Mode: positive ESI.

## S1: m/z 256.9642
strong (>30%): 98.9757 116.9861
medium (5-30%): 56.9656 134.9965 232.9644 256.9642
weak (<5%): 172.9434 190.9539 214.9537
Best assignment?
Likely inorganic or metal-containing ion. Estimated probability 0.80. Retention 4 s.

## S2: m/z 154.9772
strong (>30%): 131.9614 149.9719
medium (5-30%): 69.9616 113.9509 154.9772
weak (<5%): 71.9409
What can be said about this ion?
Likely inorganic or metal-containing ion. Estimated probability 0.80. Retention 4 s.

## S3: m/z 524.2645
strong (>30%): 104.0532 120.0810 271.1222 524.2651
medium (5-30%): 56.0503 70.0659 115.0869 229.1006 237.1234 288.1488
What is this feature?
Tentatively Met-Arg-Phe-Ala acetate salt, CSCCC(N)C(=O)NC(CCCN=C(N)N)C(=O)NC(Cc1ccccc1)C(=O)NC(C)C(=O)O or a related isomer (C23H37N7O5S, [M+H]+). Class: Polypeptides. Estimated probability 0.52. Retention 4 s.
Possible structures for C23H37N7O5S [M+H]+ (probability): Met-Arg-Phe-Ala acetate salt, CSCCC(N)C(=O)NC(CCCN=C(N)N)C(=O)NC(Cc1ccccc1)C(=O)NC(C)C(=O)O: 24%; other: 76%
Assigned peaks: m/z 56.0503 C3H6N+; m/z 70.0659 C4H8N+; m/z 104.0532 C4H10NS+; m/z 115.0869 C5H11N2O+; m/z 120.0810 C8H10N+; m/z 229.1006 C10H17N2O2S+; m/z 237.1234 C12H17N2O3+; m/z 288.1488 C11H22N5O2S+; m/z 524.2651 C23H38N7O5S+ (precursor)

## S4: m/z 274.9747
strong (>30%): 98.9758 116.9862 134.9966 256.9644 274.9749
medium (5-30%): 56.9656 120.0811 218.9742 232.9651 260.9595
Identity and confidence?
Likely inorganic or metal-containing ion. Estimated probability 0.80. Retention 4 s.

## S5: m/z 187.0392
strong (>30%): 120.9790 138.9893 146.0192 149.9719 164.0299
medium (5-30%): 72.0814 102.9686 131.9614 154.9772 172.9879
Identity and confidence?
Likely inorganic or metal-containing ion. Estimated probability 0.65. Retention 6 s.

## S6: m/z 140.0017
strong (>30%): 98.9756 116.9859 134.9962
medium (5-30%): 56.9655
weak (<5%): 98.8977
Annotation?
Likely inorganic or metal-containing ion. Estimated probability 0.80. Retention 6 s.

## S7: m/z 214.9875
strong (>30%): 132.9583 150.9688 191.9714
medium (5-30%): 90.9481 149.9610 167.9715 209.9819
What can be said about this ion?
Likely inorganic or metal-containing ion. Estimated probability 0.80. Retention 8 s.

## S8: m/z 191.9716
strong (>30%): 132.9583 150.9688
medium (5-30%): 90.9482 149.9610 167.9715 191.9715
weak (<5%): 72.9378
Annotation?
Likely inorganic or metal-containing ion. Estimated probability 0.80. Retention 8 s.

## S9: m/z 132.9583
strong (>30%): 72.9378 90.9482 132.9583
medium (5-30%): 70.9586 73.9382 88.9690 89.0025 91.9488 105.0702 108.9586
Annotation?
Likely inorganic or metal-containing ion. Estimated probability 0.80. Retention 8 s.

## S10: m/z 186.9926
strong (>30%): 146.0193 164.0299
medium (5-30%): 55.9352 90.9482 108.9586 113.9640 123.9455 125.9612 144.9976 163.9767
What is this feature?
Likely inorganic or metal-containing ion. Estimated probability 0.80. Retention 9 s.

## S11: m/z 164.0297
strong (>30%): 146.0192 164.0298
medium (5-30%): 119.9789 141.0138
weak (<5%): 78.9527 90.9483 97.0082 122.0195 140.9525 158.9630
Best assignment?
Losses from the precursor: H2O to 146.0192, C2H2O to 122.0195. Retention 10 s.

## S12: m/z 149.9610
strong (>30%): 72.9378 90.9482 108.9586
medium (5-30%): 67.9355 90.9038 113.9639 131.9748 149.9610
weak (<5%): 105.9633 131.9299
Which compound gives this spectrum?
Likely inorganic or metal-containing ion. Estimated probability 0.80. Retention 11 s.

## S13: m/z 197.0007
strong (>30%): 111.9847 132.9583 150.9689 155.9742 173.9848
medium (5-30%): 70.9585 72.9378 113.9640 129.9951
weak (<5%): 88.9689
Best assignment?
Likely inorganic or metal-containing ion. Estimated probability 0.80. Retention 16 s.

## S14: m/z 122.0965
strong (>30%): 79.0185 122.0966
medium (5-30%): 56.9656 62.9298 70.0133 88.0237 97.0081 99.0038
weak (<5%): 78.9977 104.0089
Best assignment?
Tentative composition C8H12N+. This spectrum alone may not be enough to confirm it. Retention 17 s.

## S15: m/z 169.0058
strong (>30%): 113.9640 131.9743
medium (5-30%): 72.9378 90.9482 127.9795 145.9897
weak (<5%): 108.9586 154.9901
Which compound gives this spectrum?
Reads as iron adduct ion (FeC5H9N2O+). Estimated probability 0.93. Retention 18 s.

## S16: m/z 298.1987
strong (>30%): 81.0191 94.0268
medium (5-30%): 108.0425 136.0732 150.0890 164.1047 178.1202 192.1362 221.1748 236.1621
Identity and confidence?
Tentative formulas, best first: C14H29NNaO4+ 0.17. Retention 280 s.

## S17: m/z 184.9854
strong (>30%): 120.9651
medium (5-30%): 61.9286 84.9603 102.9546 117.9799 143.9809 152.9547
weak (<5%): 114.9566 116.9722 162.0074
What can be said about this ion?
Likely inorganic or metal-containing ion. Estimated probability 0.80. Retention 414 s.

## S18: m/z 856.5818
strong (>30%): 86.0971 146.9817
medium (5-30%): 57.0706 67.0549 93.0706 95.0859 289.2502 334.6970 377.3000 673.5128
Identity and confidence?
Probably PC 40:6, C48H84NO8P, as [M+Na]+. Estimated probability 0.79. Retention 427 s.
Assigned peaks: m/z 57.0706 C4H9+; m/z 67.0549 C5H7+; m/z 86.0971 C5H12N+; m/z 93.0706 C7H9+; m/z 95.0859 C7H11+; m/z 146.9817 C2H5NaO4P+; m/z 289.2502 C18H34NaO+

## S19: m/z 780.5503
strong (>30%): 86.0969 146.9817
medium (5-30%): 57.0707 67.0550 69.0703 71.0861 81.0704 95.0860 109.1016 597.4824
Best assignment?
Ion C42H80NNaO8P+, likely [M+Na]+ of C42H80NO8P; structure open. Class: Glycerophospholipids. Estimated probability 0.77. Retention 428 s.
Assigned peaks: m/z 57.0707 C4H9+; m/z 67.0550 C5H7+; m/z 69.0703 C5H9+; m/z 71.0861 C5H11+; m/z 81.0704 C6H9+; m/z 86.0969 C5H12N+; m/z 95.0860 C7H11+; m/z 109.1016 C8H13+; m/z 146.9817 C2H5NaO4P+

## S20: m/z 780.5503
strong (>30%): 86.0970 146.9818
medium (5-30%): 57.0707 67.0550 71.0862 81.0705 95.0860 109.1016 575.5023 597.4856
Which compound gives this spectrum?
Ion C42H80NNaO8P+, likely [M+Na]+ of C42H80NO8P; structure open. Class: Glycerophospholipids. Estimated probability 0.90. Retention 469 s.
Assigned peaks: m/z 57.0707 C4H9+; m/z 67.0550 C5H7+; m/z 71.0862 C5H11+; m/z 81.0705 C6H9+; m/z 86.0970 C5H12N+; m/z 95.0860 C7H11+; m/z 109.1016 C8H13+; m/z 146.9818 C2H5NaO4P+; m/z 575.5023 C35H68NaO4+

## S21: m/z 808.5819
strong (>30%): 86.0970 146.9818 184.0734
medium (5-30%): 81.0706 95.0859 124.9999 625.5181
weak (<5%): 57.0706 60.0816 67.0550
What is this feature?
Tentative composition C44H84NNaO8P+. Estimated probability 0.52. Retention 475 s.
Assigned peaks: m/z 81.0706 C6H9+; m/z 86.0970 C5H12N+; m/z 95.0859 C7H11+; m/z 146.9818 C2H5NaO4P+

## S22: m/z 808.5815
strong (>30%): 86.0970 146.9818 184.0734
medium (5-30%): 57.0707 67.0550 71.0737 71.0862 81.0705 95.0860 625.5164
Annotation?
Ion C44H84NNaO8P+, likely [M+Na]+ of C44H84NO8P; structure open. Class: Glycerophospholipids. Estimated probability 0.74. Retention 495 s.
Assigned peaks: m/z 57.0707 C4H9+; m/z 67.0550 C5H7+; m/z 71.0862 C5H11+; m/z 81.0705 C6H9+; m/z 86.0970 C5H12N+; m/z 95.0860 C7H11+; m/z 146.9818 C2H5NaO4P+

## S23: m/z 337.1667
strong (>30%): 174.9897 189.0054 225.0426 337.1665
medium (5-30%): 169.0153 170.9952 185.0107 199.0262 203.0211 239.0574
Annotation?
Likely metal adduct ion. Estimated probability 0.88. Retention 497 s.

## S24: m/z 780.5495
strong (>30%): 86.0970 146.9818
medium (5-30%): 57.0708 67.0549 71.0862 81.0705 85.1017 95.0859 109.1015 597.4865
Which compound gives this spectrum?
Ion C42H80NNaO8P+, likely [M+Na]+ of C42H80NO8P; structure open. Class: Glycerophospholipids. Estimated probability 0.89. Retention 550 s.
Assigned peaks: m/z 57.0708 C4H9+; m/z 67.0549 C5H7+; m/z 71.0862 C5H11+; m/z 81.0705 C6H9+; m/z 85.1017 C6H13+; m/z 86.0970 C5H12N+; m/z 95.0859 C7H11+; m/z 109.1015 C8H13+; m/z 146.9818 C2H5NaO4P+

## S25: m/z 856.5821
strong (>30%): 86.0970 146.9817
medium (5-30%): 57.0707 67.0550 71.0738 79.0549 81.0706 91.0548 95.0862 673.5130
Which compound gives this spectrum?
Probably PC 40:6, C48H84NO8P, as [M+Na]+. Estimated probability 0.90. Retention 553 s.
Assigned peaks: m/z 57.0707 C4H9+; m/z 67.0550 C5H7+; m/z 79.0549 C6H7+; m/z 81.0706 C6H9+; m/z 86.0970 C5H12N+; m/z 91.0548 C7H7+; m/z 95.0862 C7H11+; m/z 146.9817 C2H5NaO4P+

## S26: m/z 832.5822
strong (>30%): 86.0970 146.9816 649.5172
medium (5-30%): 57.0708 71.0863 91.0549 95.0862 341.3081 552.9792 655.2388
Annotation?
Ion C46H84NNaO8P+, likely [M+Na]+ of C46H84NO8P; structure open. Class: Glycerophospholipids. Estimated probability 0.81. Retention 565 s.
Assigned peaks: m/z 57.0708 C4H9+; m/z 71.0863 C5H11+; m/z 86.0970 C5H12N+; m/z 91.0549 C7H7+; m/z 95.0862 C7H11+; m/z 146.9816 C2H5NaO4P+

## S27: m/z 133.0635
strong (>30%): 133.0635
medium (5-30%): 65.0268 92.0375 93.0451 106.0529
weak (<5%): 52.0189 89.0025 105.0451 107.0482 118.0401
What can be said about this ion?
Losses from the precursor: HCN to 106.0529. Retention 618 s.

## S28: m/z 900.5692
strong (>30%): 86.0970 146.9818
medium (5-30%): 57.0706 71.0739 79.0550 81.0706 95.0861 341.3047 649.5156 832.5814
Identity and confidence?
No annotation. Retention 709 s.

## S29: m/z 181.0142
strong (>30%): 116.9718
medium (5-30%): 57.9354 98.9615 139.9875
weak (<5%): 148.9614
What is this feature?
Likely inorganic or metal-containing ion. Estimated probability 0.80. Retention 711 s.

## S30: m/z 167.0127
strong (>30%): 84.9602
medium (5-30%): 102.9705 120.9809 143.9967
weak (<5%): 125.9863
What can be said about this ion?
Likely inorganic or metal-containing ion. Estimated probability 0.80. Retention 716 s.

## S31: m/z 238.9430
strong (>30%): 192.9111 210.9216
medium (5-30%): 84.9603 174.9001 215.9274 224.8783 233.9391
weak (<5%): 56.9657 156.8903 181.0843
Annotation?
Likely inorganic or metal-containing ion. Estimated probability 0.80. Retention 718 s.

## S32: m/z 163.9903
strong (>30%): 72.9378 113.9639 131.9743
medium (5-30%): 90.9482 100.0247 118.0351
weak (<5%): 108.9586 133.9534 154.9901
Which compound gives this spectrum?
Reads as iron adduct ion (FeC5H6N3+). Estimated probability 0.89. Retention 719 s.

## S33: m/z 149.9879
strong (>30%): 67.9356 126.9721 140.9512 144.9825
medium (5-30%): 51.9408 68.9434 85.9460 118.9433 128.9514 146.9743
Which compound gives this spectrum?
Likely inorganic or metal-containing ion. Estimated probability 0.80. Retention 722 s.

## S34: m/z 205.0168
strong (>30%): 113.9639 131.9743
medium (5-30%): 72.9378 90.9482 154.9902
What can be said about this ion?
Likely inorganic or metal-containing ion. Estimated probability 0.80. Retention 722 s.

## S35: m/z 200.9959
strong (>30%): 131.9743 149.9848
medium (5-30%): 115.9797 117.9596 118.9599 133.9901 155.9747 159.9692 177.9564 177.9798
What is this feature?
Likely inorganic or metal-containing ion. Estimated probability 0.80. Retention 722 s.

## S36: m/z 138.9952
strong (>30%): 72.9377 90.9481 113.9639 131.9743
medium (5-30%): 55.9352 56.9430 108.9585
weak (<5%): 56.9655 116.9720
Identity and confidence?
Likely inorganic or metal-containing ion. Estimated probability 0.80. Retention 744 s.

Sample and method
Instrument: Q Exactive
Run type: blank
Method: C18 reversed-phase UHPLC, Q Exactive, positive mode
Title: Lab Serum Samples - No Phree Kit 020520
Repository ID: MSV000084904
